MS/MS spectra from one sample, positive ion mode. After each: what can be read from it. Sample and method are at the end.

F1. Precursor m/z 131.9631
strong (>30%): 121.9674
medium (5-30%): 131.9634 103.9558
Reads as inorganic or metal-containing ion. Estimated probability 0.80. It comes off at 10.0 min.

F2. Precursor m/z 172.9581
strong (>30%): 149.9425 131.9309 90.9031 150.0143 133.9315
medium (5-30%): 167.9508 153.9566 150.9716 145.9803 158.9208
Reads as inorganic or metal-containing ion. Estimated probability 0.65. It comes off at 10.0 min.

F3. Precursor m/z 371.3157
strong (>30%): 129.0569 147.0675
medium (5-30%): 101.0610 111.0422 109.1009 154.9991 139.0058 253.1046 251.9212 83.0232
Ion formula probably C22H43O4+. Much of the strong signal is not assigned to this ion. It comes off at 10.0 min.

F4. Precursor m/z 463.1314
strong (>30%): 223.0648 299.0630 225.0444 226.0434 297.0770 281.0512
medium (5-30%): 207.0307 371.1006 283.0364 461.2620
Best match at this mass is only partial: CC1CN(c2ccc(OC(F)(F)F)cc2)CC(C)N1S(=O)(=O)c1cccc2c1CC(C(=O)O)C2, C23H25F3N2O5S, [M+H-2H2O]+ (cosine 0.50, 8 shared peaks). It comes off at 10.1 min.

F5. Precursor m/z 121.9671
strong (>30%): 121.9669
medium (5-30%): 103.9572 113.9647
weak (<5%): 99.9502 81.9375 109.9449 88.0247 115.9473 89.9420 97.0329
Reads as inorganic or metal-containing ion. A better scan would help confirm this. Estimated probability 0.78. It comes off at 10.1 min.

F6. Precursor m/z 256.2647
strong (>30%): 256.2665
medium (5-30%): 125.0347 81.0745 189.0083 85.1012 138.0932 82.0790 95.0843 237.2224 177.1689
Ion formula probably C16H34NO+. A better scan would help confirm this. It comes off at 10.2 min.

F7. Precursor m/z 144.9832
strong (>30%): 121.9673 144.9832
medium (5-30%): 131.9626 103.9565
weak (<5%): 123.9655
Ion formula probably C5H2N2NaS+. This spectrum alone may not be enough to confirm it. Much of the strong signal is not assigned to this ion. It comes off at 10.2 min.

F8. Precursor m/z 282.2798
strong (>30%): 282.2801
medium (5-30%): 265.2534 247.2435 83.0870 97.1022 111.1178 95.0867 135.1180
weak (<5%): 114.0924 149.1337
The ion is C18H36NO+. Class: Fatty Acyls. Estimated probability 0.99. It comes off at 10.3 min.
Annotated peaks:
  282.2801 C18H36NO+ (precursor)
  247.2435 C18H31+ (loss of H2O + NH3)
  149.1337 C11H17+
  135.1180 C10H15+
  114.0924 C6H12NO+
  111.1178 C8H15+
  97.1022 C7H13+
  95.0867 C7H11+
  83.0870 C6H11+

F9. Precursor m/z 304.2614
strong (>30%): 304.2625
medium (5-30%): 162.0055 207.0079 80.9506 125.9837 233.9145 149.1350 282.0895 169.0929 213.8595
The ion is C18H35NNaO+. Another ion of the same compound would help confirm this. It comes off at 10.3 min.

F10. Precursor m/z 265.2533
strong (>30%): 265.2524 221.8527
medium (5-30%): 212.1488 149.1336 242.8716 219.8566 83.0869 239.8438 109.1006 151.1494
No annotation. It comes off at 10.3 min.

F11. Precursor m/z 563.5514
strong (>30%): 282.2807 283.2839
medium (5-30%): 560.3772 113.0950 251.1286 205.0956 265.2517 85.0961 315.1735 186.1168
Ion formula probably C36H71N2O2+. Estimated probability 0.74. It comes off at 10.3 min.
Annotated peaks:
  282.2807 C18H36NO+

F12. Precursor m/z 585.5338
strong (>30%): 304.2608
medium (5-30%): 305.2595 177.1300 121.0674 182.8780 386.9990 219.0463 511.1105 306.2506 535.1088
Ion formula probably C36H70N2NaO2+. Another ion of the same compound would help confirm this. It comes off at 10.3 min.

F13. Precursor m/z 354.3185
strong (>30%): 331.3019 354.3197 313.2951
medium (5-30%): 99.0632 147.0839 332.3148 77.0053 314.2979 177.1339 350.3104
No annotation. It comes off at 10.3 min.

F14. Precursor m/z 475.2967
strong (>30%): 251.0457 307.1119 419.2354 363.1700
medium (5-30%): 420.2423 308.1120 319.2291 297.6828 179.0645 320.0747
Ion formula probably C28H44O4P+. It comes off at 10.4 min.

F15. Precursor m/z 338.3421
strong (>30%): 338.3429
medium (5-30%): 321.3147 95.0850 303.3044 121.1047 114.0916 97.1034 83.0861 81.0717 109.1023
The ion is C22H44NO+. It comes off at 10.4 min.

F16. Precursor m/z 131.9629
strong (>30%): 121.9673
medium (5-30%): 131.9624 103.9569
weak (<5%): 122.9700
Reads as inorganic or metal-containing ion. Estimated probability 0.80. It comes off at 10.6 min.

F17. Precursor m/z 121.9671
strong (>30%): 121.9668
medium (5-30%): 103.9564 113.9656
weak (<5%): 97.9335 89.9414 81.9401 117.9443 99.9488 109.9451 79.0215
Reads as inorganic or metal-containing ion. Estimated probability 0.80. It comes off at 10.6 min.

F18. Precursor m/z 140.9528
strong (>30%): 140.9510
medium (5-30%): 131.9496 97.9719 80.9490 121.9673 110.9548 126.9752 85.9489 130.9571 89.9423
Reads as inorganic or metal-containing ion. Estimated probability 0.65. It comes off at 10.7 min.

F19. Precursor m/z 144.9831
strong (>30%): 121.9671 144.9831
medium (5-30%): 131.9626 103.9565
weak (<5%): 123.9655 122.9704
Reads as inorganic or metal-containing ion. A better scan would help confirm this. Estimated probability 0.69. It comes off at 10.8 min.

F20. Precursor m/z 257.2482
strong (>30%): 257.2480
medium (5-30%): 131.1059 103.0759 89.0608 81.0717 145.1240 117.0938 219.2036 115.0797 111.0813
No annotation. It comes off at 10.8 min.

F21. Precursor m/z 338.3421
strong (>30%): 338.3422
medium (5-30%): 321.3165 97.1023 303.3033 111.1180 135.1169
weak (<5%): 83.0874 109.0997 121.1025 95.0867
Not annotated. It comes off at 10.9 min.

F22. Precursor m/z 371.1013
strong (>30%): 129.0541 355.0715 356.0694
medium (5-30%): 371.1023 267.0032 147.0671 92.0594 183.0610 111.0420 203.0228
Reads as siloxane background ion. A better scan would help confirm this. Estimated probability 0.93. It comes off at 11.0 min.

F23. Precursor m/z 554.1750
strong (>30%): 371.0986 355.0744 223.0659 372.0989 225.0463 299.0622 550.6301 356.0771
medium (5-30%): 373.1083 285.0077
Reads as siloxane background ion. A better scan would help confirm this. Estimated probability 0.93. It comes off at 11.0 min.

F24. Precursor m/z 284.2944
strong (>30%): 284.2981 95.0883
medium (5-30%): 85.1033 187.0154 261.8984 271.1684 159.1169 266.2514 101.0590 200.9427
Ion formula probably C18H38NO+. Much of the strong signal is not assigned to this ion. It comes off at 11.0 min.

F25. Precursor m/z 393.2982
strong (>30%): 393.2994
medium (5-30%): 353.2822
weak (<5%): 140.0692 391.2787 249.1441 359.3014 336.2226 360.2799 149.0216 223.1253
Ion formula probably C22H42NaO4+. Another ion of the same compound would help confirm this. It comes off at 11.1 min.

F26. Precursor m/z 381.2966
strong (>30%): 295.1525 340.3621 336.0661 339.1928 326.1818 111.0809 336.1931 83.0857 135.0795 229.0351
Unassigned. It comes off at 11.1 min.

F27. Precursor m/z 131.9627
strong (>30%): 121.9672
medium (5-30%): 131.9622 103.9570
Reads as inorganic or metal-containing ion. Estimated probability 0.80. It comes off at 11.2 min.

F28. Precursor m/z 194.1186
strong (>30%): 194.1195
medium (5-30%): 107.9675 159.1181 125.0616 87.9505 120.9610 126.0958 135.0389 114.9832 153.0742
Ion formula probably C11H16NO2+. A better scan would help confirm this. Much of the strong signal is not assigned to this ion. It comes off at 11.2 min.

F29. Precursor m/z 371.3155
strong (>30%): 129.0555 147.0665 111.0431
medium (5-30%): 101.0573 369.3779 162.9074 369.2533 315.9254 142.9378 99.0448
The ion is C22H43O4+. It comes off at 11.2 min.

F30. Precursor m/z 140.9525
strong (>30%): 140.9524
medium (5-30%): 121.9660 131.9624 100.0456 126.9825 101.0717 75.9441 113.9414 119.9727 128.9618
Reads as inorganic or metal-containing ion. Estimated probability 0.65. It comes off at 11.3 min.

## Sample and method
Species: Mus musculus
MS platform: maXis 4G
Preparation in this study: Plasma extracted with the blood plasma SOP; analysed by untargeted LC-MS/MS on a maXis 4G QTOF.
Sample: group: germ-free mouse
Study: Nobel twin study blood plasma
Keywords: blood, serum, twins, NAFLD, Cirrhosis
